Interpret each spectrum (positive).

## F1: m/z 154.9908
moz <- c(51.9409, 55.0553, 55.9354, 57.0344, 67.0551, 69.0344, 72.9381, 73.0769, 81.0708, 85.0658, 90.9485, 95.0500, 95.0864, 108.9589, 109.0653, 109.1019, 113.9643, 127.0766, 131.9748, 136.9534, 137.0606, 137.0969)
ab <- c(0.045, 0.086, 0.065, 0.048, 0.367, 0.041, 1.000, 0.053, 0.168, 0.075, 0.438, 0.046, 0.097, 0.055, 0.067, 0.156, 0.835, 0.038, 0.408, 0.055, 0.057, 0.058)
Probably not a sample metabolite as such: iron adduct ion, FeC4H7N2O+. RT = 132 s

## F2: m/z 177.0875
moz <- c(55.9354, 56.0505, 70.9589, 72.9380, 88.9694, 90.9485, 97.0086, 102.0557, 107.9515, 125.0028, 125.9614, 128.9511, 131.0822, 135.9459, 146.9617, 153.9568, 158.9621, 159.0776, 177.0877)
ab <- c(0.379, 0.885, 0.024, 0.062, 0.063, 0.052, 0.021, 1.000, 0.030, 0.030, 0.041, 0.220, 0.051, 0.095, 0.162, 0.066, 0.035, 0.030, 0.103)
[M+H]+ of C6H12N2O4, probably Ethylenediaminediacetic acid, O=C(O)CNCCNCC(=O)O. Class: Carboxylic acids and derivatives. RT = 110 s.
Possible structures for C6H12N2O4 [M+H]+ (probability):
  Ethylenediaminediacetic acid, O=C(O)CNCCNCC(=O)O (0.70)
  2-amino-4-(2-aminoacetyl)oxybutanoic acid, NCC(=O)OCCC(N)C(=O)O (0.05)
  other (0.25)
Peak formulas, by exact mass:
  56.0505 C3H6N+ (loss of C3H7NO4)
  102.0557 C4H8NO2+ (piece *CCNCC(=O)O)
  131.0822 C5H11N2O2+ (loss of CH2O2)
  177.0877 C6H13N2O4+ precursor

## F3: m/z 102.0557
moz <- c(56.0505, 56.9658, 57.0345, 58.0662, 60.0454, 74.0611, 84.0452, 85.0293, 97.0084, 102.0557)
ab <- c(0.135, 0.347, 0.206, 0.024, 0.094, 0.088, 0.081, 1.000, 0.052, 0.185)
Ion C4H8NO2+, likely [M+H]+ of C4H7NO2; structure open. RT = 126 s.
Possible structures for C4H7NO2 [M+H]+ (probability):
  Acetoacetamide, CC(=O)CC(N)=O (0.27)
  other (0.73)
Peak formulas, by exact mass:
  56.0505 C3H6N+ (loss of CH2O2)
  57.0345 C3H5O+ (loss of CH3NO)
  60.0454 C2H6NO+ (loss of C2H2O)
  74.0611 C3H8NO+ (loss of CO)
  84.0452 C4H6NO+ (loss of H2O)
  85.0293 C4H5O2+ (loss of NH3)
  102.0557 C4H8NO2+ precursor

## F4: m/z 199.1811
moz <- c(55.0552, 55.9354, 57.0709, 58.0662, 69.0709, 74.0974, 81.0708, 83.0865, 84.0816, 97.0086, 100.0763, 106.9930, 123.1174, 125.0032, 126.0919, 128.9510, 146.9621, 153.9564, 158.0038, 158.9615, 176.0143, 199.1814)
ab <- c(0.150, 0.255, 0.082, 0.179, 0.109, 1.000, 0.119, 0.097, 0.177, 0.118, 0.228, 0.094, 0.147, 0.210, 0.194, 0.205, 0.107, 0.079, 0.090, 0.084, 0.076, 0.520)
Ion formula probably C11H23N2O+. RT = 122 s.
Possible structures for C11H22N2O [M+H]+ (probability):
  3-cyclohexyl-1,1-diethylurea, CCN(CC)C(=O)NC1CCCCC1 (0.35)
  other (0.65)
Peak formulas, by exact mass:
  55.0552 C4H7+ (loss of C7H16N2O)
  57.0709 C4H9+ (loss of C7H14N2O)
  58.0662 C3H8N+ (loss of C8H15NO)
  69.0709 C5H9+ (loss of C6H14N2O)
  74.0974 C4H12N+ (loss of C7H11NO)
  81.0708 C6H9+ (loss of C5H14N2O)
  83.0865 C6H11+ (loss of C5H12N2O)
  84.0816 C5H10N+ (loss of C6H13NO)
  100.0763 C5H10NO+ (loss of C6H13N)
  123.1174 C9H15+ (loss of C2H8N2O)
  126.0919 C7H12NO+ (loss of C4H11N)
  199.1814 C11H23N2O+ precursor

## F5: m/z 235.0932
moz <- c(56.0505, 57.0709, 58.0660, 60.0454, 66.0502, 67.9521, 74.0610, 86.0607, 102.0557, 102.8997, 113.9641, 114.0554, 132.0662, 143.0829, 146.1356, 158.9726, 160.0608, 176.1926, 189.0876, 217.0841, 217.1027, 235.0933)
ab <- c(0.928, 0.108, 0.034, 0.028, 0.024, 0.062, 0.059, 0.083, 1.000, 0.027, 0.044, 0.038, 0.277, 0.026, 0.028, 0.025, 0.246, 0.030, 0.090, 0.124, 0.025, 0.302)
[M+H]+ of C8H14N2O6; best candidate, uncertain: Ethylenediaminetriacetic acid, O=C(O)CNCCN(CC(=O)O)CC(=O)O. Class: Carboxylic acids and derivatives. RT = 129 s.
Possible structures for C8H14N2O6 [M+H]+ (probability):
  Ethylenediaminetriacetic acid, O=C(O)CNCCN(CC(=O)O)CC(=O)O (0.70)
  other (0.30)
Peak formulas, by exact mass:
  56.0505 C3H6N+ (loss of C5H9NO6)
  57.0709 C4H9+ (loss of C4H6N2O6)
  74.0610 C3H8NO+ (loss of C5H7NO5)
  86.0607 C4H8NO+ (loss of C4H7NO5)
  102.0557 C4H8NO2+ (loss of C4H7NO4)
  132.0662 C5H10NO3+ (loss of C3H5NO3)
  160.0608 C6H10NO4+ (loss of C2H5NO2)
  189.0876 C7H13N2O4+ (loss of CH2O2)
  217.0841 C8H13N2O5+ (loss of H2O)
  235.0933 C8H15N2O6+ precursor

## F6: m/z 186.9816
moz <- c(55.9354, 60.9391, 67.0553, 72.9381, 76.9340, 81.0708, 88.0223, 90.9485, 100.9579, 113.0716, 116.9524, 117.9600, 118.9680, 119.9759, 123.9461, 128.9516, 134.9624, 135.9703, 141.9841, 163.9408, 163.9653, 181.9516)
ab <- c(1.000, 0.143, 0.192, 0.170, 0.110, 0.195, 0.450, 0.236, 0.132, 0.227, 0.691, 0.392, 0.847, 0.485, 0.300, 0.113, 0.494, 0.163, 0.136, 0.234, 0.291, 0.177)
Reads as inorganic or metal-containing ion. RT = 109 s

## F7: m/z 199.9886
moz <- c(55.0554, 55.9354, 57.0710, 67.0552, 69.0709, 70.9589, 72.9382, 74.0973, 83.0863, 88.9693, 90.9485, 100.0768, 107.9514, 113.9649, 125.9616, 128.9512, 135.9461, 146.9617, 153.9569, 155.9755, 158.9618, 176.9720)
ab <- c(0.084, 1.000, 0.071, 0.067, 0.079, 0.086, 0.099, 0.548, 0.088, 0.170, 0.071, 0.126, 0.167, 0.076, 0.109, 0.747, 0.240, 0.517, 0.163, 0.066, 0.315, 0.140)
Reads as inorganic or metal-containing ion. RT = 127 s

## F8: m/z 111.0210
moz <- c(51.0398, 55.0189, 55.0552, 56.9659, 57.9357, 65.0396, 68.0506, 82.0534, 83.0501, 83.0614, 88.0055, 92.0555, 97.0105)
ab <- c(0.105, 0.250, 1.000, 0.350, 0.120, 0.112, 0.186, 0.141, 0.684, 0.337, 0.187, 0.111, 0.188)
By mass alone: 55.0189 C3H3O+. RT = 121 s

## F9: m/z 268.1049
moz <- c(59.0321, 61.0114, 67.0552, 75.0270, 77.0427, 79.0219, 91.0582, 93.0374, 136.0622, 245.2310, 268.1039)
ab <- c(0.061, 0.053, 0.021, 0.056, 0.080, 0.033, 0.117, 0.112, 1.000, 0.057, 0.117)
[M+H]+ of C10H13N5O4; probably Adenosine, Nc1ncnc2c1ncn2C1OC(CO)C(O)C1O or a near isomer. RT = 115 s.
Possible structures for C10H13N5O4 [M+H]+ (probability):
  Adenosine, Nc1ncnc2c1ncn2C1OC(CO)C(O)C1O (0.39)
  other (0.61)
Peak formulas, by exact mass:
  136.0622 C5H6N5+ (loss of C5H8O4)
  268.1039 C10H14N5O4+ precursor

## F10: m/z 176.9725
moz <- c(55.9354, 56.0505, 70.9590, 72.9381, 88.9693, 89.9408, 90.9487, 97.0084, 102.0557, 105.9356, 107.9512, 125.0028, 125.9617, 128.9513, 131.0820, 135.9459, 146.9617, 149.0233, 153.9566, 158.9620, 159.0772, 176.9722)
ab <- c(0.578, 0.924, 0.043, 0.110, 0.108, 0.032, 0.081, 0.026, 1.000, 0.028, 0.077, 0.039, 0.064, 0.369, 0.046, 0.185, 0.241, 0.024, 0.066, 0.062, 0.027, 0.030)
Probably not a sample metabolite as such: iron adduct ion, FeC3H7NO4+. This scan alone may not settle the call. RT = 122 s

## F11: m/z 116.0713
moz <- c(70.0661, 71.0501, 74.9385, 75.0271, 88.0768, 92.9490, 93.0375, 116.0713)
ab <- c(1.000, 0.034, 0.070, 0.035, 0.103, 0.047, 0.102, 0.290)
[M+H]+ of C5H9NO2, probably Proline, O=C(O)C1CCCN1. RT = 124 s.
Possible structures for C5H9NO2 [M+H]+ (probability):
  Proline, O=C(O)C1CCCN1 (0.72)
  other (0.28)
Peak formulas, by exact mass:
  70.0661 C4H8N+ pyrrolinium (proline/pyrrolidine immonium)
  88.0768 C4H10NO+ (loss of CO)
  116.0713 C5H10NO2+ precursor

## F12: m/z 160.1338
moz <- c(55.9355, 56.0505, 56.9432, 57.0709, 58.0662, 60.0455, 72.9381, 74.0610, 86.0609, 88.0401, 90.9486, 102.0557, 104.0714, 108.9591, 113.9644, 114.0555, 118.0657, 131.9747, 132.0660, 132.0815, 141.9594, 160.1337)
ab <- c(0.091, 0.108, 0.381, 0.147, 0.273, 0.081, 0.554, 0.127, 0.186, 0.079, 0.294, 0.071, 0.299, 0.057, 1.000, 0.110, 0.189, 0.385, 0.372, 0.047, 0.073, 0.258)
Ion formula C8H18NO2+; adduct and structure open. This scan alone may not settle the call. Some main peaks are unassigned, so the spectrum may be mixed. RT = 108 s

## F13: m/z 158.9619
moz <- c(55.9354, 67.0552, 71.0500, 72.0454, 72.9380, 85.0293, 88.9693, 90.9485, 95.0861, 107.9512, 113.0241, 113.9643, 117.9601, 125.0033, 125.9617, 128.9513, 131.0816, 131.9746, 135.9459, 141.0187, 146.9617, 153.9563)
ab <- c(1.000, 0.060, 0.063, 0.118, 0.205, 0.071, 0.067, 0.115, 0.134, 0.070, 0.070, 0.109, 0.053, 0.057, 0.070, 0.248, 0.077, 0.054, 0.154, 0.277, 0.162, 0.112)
Probably not a sample metabolite as such: iron adduct ion, FeC3H5NO3+. RT = 126 s

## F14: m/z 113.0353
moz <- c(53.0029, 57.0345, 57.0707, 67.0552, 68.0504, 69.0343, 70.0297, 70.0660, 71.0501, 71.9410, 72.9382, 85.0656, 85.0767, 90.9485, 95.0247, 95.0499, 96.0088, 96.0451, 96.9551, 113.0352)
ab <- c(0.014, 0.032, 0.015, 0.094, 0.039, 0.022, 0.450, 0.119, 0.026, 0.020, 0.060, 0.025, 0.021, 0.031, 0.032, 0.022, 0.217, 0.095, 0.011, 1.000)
[M+H]+ of C4H4N2O2; best candidate, uncertain: Uracil, O=c1cc[nH]c(=O)[nH]1. RT = 121 s.
Possible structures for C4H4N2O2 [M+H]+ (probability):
  Uracil, O=c1cc[nH]c(=O)[nH]1 (0.56)
  other (0.44)
Peak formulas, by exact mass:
  57.0345 C3H5O+ (loss of CN2O)
  70.0297 C3H4NO+ (loss of HNCO)
  95.0247 C4H3N2O+ (loss of H2O)
  96.0088 C4H2NO2+ (loss of NH3)
  113.0352 C4H5N2O2+ precursor

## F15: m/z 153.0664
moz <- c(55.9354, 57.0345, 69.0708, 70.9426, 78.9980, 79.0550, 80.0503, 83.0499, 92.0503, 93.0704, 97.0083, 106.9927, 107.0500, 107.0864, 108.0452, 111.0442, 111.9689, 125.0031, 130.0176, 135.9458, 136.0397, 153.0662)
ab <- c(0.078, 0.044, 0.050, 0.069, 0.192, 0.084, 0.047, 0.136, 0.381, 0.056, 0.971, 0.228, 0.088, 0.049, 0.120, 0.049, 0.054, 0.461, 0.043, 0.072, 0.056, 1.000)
Ion formula C7H9N2O2+; adduct and structure open. This scan alone may not settle the call. Some main peaks are unassigned, so the spectrum may be mixed. RT = 132 s

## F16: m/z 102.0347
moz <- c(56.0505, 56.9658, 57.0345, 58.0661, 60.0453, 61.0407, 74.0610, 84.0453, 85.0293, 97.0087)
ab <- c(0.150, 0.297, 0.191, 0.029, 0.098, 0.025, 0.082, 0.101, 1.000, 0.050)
No confident match or formula. RT = 128 s

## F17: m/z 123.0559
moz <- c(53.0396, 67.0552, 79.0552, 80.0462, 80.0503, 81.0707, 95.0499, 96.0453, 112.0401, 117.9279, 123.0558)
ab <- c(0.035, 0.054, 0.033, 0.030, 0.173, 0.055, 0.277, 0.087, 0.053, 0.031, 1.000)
Ion C6H7N2O+, likely [M+H]+ of C6H6N2O; structure open. RT = 122 s

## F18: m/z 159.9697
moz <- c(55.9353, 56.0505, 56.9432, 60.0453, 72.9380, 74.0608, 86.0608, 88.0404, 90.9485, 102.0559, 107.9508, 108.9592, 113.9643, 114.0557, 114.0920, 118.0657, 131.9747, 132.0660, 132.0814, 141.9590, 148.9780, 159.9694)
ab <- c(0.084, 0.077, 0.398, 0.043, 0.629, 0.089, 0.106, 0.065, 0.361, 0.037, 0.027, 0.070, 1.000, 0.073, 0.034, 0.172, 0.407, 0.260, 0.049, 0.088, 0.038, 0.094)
Reads as inorganic or metal-containing ion. RT = 120 s

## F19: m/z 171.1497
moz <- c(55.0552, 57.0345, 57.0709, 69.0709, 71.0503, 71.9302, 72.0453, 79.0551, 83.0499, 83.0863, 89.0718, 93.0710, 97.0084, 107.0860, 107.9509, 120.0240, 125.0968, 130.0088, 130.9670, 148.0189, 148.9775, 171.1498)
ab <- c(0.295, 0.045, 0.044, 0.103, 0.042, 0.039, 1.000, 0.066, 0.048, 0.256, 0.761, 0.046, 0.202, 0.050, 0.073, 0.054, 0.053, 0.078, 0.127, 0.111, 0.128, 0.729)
Ion C9H19N2O+, likely [M+H]+ of C9H18N2O; structure open. RT = 119 s.
Possible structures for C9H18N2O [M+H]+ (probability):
  3-Cyclohexyl-1,1-dimethylurea, CN(C)C(=O)NC1CCCCC1 (0.37)
  other (0.63)
Peak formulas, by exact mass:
  55.0552 C4H7+ (loss of C5H12N2O)
  57.0345 C3H5O+ (loss of C6H14N2)
  57.0709 C4H9+ (loss of C5H10N2O)
  69.0709 C5H9+ (loss of C4H10N2O)
  71.0503 C4H7O+ (loss of C5H12N2)
  72.0453 C3H6NO+ (loss of C6H13N)
  79.0551 C6H7+ (loss of C3H12N2O)
  83.0499 C5H7O+ (loss of C4H12N2)
  83.0863 C6H11+ (loss of C3H8N2O)
  89.0718 C3H9N2O+ (loss of C6H10)
  93.0710 C7H9+ (loss of C2H10N2O)
  107.0860 C8H11+ (loss of CH8N2O)
  125.0968 C8H13O+ (loss of CH6N2)
  171.1498 C9H19N2O+ precursor

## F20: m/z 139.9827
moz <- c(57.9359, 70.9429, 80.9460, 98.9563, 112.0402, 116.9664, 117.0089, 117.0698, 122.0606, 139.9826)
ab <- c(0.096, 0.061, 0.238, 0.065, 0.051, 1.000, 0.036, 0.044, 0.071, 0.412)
Reads as inorganic or metal-containing ion. RT = 112 s

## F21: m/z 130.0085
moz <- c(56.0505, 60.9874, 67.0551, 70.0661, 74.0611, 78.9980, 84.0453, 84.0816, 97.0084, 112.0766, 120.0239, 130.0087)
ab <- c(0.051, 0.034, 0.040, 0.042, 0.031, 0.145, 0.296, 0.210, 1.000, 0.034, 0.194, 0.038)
Probably not a sample metabolite as such: aluminium adduct ion, AlC3H5NO3+. RT = 119 s

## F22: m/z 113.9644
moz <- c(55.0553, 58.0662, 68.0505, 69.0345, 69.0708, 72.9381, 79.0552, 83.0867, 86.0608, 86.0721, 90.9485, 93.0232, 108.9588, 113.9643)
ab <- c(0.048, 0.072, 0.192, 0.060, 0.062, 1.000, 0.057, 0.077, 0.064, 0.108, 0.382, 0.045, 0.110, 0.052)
Probably not a sample metabolite as such: iron adduct ion, FeC2H4NO+. RT = 124 s

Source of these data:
Species: Mus musculus domesticus
Instrument: Q Exactive
Material: serum
Title: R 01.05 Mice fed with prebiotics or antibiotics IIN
